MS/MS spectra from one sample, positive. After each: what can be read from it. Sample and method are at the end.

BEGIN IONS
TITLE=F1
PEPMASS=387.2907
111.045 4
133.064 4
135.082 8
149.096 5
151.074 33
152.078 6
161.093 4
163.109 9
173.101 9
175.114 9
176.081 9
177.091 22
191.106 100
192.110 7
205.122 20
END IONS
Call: Ion formula probably C25H39O3+. This scan alone may not settle the call. Confidence 0.87. Observed at 578 s.
Candidates, with the chance of each: 11'-Carboxy-gamma-chromanol, Cc1c(O)cc2c(c1C)OC(C)(CCCC(C)CCCC(C)CCC(=O)O)CC2 as [M+H-H2O]+ (0.20); CC(=O)C(C)CCCC(C)=CCCC1(C)CCc2c(C)c(O)c(C)c(C)c2O1 as [M+H]+ (0.05); other (0.75)
Assigned peaks: 111.045 = C6H7O2+; 133.064 = C9H9O+; 149.096 = C10H13O+; 177.091 = C11H13O2+; 191.106 = C12H15O2+ (loss of C13H24O); 205.122 = C13H17O2+ (loss of C12H22O)

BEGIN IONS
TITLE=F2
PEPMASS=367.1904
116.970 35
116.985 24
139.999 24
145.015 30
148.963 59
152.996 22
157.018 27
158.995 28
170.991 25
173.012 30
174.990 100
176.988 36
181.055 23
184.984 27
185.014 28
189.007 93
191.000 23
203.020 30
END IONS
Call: Probably not a sample metabolite as such: calcium adduct ion, CaC15H32N2O4Na+. Confidence 0.60. Observed at 591 s.

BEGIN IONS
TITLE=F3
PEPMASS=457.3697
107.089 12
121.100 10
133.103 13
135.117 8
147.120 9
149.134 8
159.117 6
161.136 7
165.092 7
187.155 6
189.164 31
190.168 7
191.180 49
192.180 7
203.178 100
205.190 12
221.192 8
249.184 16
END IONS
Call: Tentatively Oleanolic acid, CC1(C)CCC2(C(=O)O)CCC3(C)C(=CCC4C5(C)CCC(O)C(C)(C)C5CCC43C)C2C1 or a related isomer (C30H48O3, [M+H]+). Likely class: Prenol lipids. Confidence 0.67. Observed at 593 s.
Candidates for C30H48O3 [M+H]+, with the chance of each: Oleanolic acid, CC1(C)CCC2(C(=O)O)CCC3(C)C(=CCC4C5(C)CCC(O)C(C)(C)C5CCC43C)C2C1 (0.11); Ursolic acid, CC1CCC2(C(=O)O)CCC3(C)C(=CCC4C5(C)CCC(O)C(C)(C)C5CCC43C)C2C1C (0.11); Katonic acid, CC1(C(=O)O)CCC2(C)CCC3(C)C(=CCC4C5(C)CCC(O)C(C)(C)C5CCC43C)C2C1 (0.07); Ursolic acid (Malol), CC1CC(C(=O)O)C2CCC3(C)C(=CCC4C5(C)CCC(O)C(C)(C)C5CCC43C)C2C1C (0.05); Oleanolic Acid (Caryophyllin), CC1(C)CC(C(=O)O)C2CCC3(C)C(=CCC4C5(C)CCC(O)C(C)(C)C5CCC43C)C2C1 (0.05); other (0.61)
Assigned peaks: 121.100 = C9H13+; 135.117 = C10H15+; 159.117 = C12H15+; 165.092 = C10H13O2+; 189.164 = C14H21+; 191.180 = C14H23+; 203.178 = C15H23+; 249.184 = C16H25O2+

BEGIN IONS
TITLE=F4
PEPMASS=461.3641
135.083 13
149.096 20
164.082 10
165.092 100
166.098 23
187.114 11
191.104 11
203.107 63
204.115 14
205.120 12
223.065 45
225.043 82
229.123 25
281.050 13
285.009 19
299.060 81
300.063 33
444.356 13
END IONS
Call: Fragments with one fitting formula: 165.092 C10H13O2+. Observed at 600 s.

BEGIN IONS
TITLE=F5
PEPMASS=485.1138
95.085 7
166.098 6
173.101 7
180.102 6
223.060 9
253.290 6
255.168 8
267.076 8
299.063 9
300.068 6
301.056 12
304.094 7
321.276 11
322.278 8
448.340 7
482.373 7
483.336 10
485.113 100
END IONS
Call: Ion formula probably C23H21F3N2NaO3S+. This ion alone may not settle the call. Confidence 0.88. Observed at 601 s.
Assigned peaks: 95.085 = C7H11+; 166.098 = C10H14O2+•; 223.060 = C9H13F2O2S+; 300.068 = C16H14NO3S+ (loss of C7H7F3NNa); 485.113 = C23H21F3N2NaO3S+ (precursor)

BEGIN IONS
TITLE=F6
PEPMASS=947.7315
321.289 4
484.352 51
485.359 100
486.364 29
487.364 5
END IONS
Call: Ion formula probably C58H100NaO8+. This ion alone may not settle the call. Confidence 0.75. Observed at 603 s.
Assigned peaks: 485.359 = C29H50NaO4+

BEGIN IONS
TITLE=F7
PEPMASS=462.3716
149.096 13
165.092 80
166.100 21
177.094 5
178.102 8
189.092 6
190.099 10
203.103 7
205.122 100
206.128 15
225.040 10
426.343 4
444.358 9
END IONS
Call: Tentative formulas, best first: C25H53NO4P+, score 0.88. Top candidate: [M+H]+ of C25H52NO4P. Under C25H53NO4P+: fragments: 444.358 C25H51NO3P+, 149.096 C10H13O+. Observed at 609 s.

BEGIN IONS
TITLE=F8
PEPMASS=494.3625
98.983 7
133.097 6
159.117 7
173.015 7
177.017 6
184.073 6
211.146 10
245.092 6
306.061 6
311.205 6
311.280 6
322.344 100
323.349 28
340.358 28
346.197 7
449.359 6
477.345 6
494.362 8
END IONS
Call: Ion formula C25H53NO6P+; adduct and structure open. Observed at 625 s.

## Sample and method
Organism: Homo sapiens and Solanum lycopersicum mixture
Mass spectrometer: maXis
Study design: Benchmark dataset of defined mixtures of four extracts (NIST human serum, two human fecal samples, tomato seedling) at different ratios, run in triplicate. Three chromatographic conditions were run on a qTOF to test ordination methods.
Serum percent: 0
Extract: 70/30 methanol/water, SPE Oasis HLB
Material: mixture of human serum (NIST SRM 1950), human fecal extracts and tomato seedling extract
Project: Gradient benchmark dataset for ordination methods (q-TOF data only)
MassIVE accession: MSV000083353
